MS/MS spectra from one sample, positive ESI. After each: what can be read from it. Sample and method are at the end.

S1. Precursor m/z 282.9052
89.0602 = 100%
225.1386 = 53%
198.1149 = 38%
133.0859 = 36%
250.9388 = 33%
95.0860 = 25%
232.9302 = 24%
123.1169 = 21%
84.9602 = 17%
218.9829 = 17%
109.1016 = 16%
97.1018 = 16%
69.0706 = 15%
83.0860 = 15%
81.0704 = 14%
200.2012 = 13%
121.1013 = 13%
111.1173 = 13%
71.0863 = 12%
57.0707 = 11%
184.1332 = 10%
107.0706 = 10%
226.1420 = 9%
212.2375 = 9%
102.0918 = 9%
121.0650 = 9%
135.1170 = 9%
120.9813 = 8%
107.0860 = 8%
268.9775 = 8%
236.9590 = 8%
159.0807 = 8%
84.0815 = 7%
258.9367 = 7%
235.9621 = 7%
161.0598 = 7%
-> By mass alone: 81.0704 C6H9+, 71.0863 C5H11+, 69.0706 C5H9+. Formula: undetermined. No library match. RT 2.4 min.

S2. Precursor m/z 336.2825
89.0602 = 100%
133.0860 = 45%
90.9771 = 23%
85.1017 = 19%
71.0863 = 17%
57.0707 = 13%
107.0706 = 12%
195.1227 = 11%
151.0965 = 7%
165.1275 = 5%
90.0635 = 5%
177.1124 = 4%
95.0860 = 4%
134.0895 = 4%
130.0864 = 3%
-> [M+H]+ of C18H38O5; a weak lead is 2-[2-[2-(2-decoxyethoxy)ethoxy]ethoxy]ethanol, CCCCCCCCCCOCCOCCOCCOCCO or something close to it. Class: Organooxygen compounds. What was isolated is the M+1 isotope of that ion. RT 2.4 min.

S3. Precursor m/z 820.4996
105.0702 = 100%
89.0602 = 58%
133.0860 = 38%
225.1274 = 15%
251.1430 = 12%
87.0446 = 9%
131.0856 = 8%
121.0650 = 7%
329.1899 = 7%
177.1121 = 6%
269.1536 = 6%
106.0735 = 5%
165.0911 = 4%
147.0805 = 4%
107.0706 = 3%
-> By mass alone: 105.0702 C8H9+, 89.0602 C4H9O2+, 87.0446 C4H7O2+. Commonly read as 89.0602 (polyethylene glycol unit), though other structures fit. Formula: undetermined. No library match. RT 2.4 min.

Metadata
Organism or sample type: Mus musculus
MS platform: Q Exactive Plus
Study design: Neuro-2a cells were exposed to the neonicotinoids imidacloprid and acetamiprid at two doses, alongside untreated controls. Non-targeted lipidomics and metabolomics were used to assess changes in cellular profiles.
Treatment: imidacloprid
Strain: Neuro-2a
Material: cells
Study: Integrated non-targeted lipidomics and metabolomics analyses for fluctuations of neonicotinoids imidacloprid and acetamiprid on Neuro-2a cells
